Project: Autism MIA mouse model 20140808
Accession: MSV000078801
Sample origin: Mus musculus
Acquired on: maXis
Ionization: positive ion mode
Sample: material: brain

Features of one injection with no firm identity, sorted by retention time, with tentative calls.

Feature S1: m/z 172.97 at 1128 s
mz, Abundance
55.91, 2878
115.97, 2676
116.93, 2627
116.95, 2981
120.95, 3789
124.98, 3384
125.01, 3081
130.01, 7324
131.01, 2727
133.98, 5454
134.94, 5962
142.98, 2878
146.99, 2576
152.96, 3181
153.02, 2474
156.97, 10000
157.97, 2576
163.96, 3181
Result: Likely inorganic or metal-containing ion.

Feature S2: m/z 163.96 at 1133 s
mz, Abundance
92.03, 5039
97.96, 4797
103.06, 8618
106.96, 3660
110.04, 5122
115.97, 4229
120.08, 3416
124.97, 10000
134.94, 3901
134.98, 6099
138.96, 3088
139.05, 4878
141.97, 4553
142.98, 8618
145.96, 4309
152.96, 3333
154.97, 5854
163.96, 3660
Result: Likely inorganic or metal-containing ion.

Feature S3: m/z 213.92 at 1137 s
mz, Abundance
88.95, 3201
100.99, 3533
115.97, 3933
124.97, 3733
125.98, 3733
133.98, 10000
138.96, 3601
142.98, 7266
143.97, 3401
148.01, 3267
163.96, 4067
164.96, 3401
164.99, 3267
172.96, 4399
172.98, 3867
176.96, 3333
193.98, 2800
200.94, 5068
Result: Likely inorganic or metal-containing ion.

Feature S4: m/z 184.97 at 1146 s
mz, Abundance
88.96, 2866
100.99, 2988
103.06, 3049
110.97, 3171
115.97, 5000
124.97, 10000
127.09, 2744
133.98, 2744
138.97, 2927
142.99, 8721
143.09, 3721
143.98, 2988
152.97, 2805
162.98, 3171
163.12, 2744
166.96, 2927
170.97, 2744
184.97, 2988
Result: Likely inorganic or metal-containing ion.

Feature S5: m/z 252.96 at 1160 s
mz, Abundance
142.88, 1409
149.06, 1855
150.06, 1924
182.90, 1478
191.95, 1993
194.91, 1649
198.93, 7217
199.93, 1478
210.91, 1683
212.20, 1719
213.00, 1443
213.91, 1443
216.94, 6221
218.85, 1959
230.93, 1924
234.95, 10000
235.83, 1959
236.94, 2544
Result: Likely inorganic or metal-containing ion.

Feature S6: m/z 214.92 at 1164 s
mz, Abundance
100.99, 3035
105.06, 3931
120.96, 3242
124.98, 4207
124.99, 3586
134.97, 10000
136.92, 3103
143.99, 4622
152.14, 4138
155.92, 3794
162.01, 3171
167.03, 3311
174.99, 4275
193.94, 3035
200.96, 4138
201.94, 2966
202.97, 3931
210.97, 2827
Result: Likely inorganic or metal-containing ion.

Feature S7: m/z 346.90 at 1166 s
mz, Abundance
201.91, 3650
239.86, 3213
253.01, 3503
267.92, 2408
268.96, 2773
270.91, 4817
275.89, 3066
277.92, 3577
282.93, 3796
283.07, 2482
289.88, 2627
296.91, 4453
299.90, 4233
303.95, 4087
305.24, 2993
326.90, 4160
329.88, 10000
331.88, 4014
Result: Likely inorganic or metal-containing ion.

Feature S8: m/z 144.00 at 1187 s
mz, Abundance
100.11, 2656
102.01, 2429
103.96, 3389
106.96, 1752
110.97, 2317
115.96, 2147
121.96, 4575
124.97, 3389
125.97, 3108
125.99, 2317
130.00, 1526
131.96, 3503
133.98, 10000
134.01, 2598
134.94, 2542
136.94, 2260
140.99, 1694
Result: Likely inorganic or metal-containing ion.
